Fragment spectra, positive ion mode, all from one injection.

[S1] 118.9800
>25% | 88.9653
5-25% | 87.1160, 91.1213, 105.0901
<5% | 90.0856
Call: Likely inorganic or metal-containing ion. A better scan would help confirm this. Confidence 0.78. RT 12.0 min.

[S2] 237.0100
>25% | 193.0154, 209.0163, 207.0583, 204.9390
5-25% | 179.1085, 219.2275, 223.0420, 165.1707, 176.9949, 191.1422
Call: Likely inorganic or metal-containing ion. A better scan would help confirm this. Confidence 0.70. RT 12.0 min.

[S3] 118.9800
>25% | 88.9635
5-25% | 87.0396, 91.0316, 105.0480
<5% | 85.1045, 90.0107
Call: Likely inorganic or metal-containing ion. A better scan would help confirm this. Confidence 0.78. RT 12.0 min.

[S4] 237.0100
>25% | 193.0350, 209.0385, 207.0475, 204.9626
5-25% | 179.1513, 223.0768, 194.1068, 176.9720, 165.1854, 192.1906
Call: Likely inorganic or metal-containing ion. A better scan would help confirm this. Confidence 0.69. RT 12.0 min.

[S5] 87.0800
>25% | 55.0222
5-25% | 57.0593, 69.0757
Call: Tentative composition C5H11O+. A better scan would help confirm this. Some main peaks are unassigned, so the spectrum may be mixed. RT 12.1 min.

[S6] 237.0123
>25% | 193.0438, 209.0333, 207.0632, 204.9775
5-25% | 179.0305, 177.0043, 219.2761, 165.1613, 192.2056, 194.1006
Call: Likely inorganic or metal-containing ion. A better scan would help confirm this. Confidence 0.73. RT 12.1 min.

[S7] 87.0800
>25% | 55.0537 [C4H7+ loss of CH4O]
5-25% | 57.0459, 69.0670
Call: Ion C5H11O+, likely [M+H]+ of C5H10O; structure open. Class: Organooxygen compounds. A better scan would help confirm this. Confidence 0.86. RT 12.1 min.
Ranked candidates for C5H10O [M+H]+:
  Pentanal, CCCCC=O (0.05)
  2-Pentanone, CCCC(C)=O (0.04)
  Isovaleraldehyde, CC(C)CC=O (0.04)
  none of these (0.87)

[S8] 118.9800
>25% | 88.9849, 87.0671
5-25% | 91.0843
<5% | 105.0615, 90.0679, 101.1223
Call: Likely inorganic or metal-containing ion. A better scan would help confirm this. Confidence 0.78. RT 12.1 min.

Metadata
Species: Homo sapiens
Instrument: LTQ Orbitrap Velos (Thermo Scientific)
Preparation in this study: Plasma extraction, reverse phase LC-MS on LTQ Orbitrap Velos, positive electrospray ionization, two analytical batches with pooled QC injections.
Material: maternal plasma
Dataset: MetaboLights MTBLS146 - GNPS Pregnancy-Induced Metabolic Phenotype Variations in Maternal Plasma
Keywords: Homo sapiens
Repository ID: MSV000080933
